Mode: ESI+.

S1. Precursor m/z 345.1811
strong (>30%): 230.117 [C14H16NO2+] 202.123 [C13H16NO+]
medium (5-30%): 231.122 345.180 [C19H25N2O4+ precursor] 203.126
weak (<5%): 228.102 [C14H14NO2+] 213.128 [C15H17O+] 200.107 232.125 131.049 213.161
Annotation: Ion C19H25N2O4+, likely [M+H]+ of C19H24N2O4; structure open. Estimated probability 0.74. Observed at 3.8 min.
Candidates for C19H24N2O4 [M+H]+, with the chance of each: CC(C)C(NC(=O)C=Cc1ccccc1)C(=O)N1CCCC1C(=O)O (0.16); O=C(O)C1CCCN1C(=O)C1CCCN1C(=O)CCc1ccccc1 (in silico) (0.07); not listed (0.77)

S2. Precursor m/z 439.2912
strong (>30%): 439.292 [C22H39N4O5+ precursor] 229.156
medium (5-30%): 211.145 [C11H19N2O2+] 326.208 116.070 [C5H10NO2+] 215.143 [C15H19O+] 327.203 [C15H27N4O4+] 86.097 [C5H12N+] 326.174 183.150 [C10H19N2O+] 230.160 228.124 [C11H18NO4+] 325.238 213.167
Annotation: Ion formula probably C22H39N4O5+. This spectrum alone may not be enough to confirm it. Estimated probability 0.56. Observed at 3.8 min.

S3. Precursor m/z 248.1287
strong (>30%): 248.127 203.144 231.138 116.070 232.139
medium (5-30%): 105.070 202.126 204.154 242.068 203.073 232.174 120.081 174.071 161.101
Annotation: Ion formula probably C14H18NO3+. Some main peaks are unassigned, so the spectrum may be mixed. Observed at 3.8 min.

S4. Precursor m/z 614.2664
strong (>30%): 480.273 462.263 126.023 [C2H8NO3S+] 498.288 337.254 481.279
medium (5-30%): 463.274 [C23H43O7S+] 201.068 [C16H9+] 324.133 520.270 514.214 106.065 [C7H8N+] 208.064 [C7H14NO4S+] 355.267
Annotation: Ion formula probably C26H48NO11S2+. Another ion of the same compound would help confirm this. Estimated probability 0.74. Observed at 3.8 min.

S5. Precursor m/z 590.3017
strong (>30%): 213.123 [C10H17N2O3+] 590.305 [C29H44N5O6S+ precursor] 126.022 [C2H8NO3S+] 480.281 462.273
medium (5-30%): 337.253 146.168 324.136 208.063 514.214 498.285 554.252 116.072 [C5H10NO2+] 155.121
Annotation: Ion C29H44N5O6S+, likely [M+H]+ of C29H43N5O6S; structure open. Class: Polypeptides. A better scan would help confirm this. Estimated probability 0.92. Observed at 3.8 min.

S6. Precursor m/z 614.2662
strong (>30%): 480.275 462.267 498.287 126.021 [C2H8NO3S+]
medium (5-30%): 481.282 [C23H45O8S+] 187.111 [C13H15O+] 324.137 [C23H18NO+] 337.257 482.278 355.265 514.205 191.083 463.270 86.096 [C5H12N+]
Annotation: Ion formula probably C26H48NO11S2+. Another ion of the same compound would help confirm this. Estimated probability 0.58. Observed at 3.9 min.

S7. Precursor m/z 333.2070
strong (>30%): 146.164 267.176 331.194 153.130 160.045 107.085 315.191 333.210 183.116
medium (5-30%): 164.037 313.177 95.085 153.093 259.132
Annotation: Ion formula probably C20H29O4+. Some main peaks are unassigned, so the spectrum may be mixed. Observed at 3.9 min.

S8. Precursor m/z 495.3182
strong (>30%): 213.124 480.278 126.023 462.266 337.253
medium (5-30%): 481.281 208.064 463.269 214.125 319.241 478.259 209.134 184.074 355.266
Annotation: Ion formula probably C25H43N4O6+. Some main peaks are unassigned, so the spectrum may be mixed. Observed at 3.9 min.

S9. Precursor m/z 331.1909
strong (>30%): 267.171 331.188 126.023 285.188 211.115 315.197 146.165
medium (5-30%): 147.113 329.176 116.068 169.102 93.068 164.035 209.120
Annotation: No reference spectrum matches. Formula: undetermined. Mass differences fit CH2O2 to 285.188. Small ions: 146.165 C7H20N3+. Observed at 3.9 min.

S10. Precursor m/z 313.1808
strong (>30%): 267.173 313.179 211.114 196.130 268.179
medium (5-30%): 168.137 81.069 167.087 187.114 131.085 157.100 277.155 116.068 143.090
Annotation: Ion C20H25O3+, likely [M+H]+ of C20H24O3; structure open. Observed at 3.9 min.

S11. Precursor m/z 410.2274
strong (>30%): 213.123 [C10H17N2O3+]
medium (5-30%): 408.202 116.071 [C5H10NO2+] 295.168 190.123 [C12H16NO+] 218.122 408.264 214.126 130.048 [C5H8NO3+] 174.059 293.132 333.098 279.124 [C15H19O5+] 211.153
Annotation: Ion formula probably C20H32N3O6+. Estimated probability 0.58. Observed at 3.9 min.
Candidates for C20H31N3O6 [M+H]+, with the chance of each: CC(C)(C)OC(=O)N1CCCC1C(=O)N1CCCC1C(=O)N1CCCC1C(=O)O (0.38); not listed (0.62)

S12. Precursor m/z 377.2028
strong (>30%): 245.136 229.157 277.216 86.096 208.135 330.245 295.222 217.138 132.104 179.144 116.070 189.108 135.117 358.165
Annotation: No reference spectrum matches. Formula: undetermined. Small ions: 116.070 C5H10NO2+, 86.096 C5H12N+. Observed at 3.9 min.

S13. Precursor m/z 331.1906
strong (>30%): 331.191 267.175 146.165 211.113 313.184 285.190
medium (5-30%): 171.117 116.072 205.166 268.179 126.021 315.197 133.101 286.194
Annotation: Ion C20H27O4+, likely [M+H]+ of C20H26O4; structure open. Observed at 3.9 min.

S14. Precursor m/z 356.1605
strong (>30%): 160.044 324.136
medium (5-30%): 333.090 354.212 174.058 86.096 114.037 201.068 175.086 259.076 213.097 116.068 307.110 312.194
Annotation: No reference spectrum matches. Formula: undetermined. Mass differences fit CH4O to 324.136. Small ions: 86.096 C5H12N+. Observed at 3.9 min.

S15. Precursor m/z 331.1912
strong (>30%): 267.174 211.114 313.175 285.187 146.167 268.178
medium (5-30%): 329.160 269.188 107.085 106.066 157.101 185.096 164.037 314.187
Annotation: Ion C20H27O4+, likely [M+H]+ of C20H26O4; structure open. Observed at 3.9 min.

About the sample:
Organism: Mus musculus
Acquired on: maXis
Preparation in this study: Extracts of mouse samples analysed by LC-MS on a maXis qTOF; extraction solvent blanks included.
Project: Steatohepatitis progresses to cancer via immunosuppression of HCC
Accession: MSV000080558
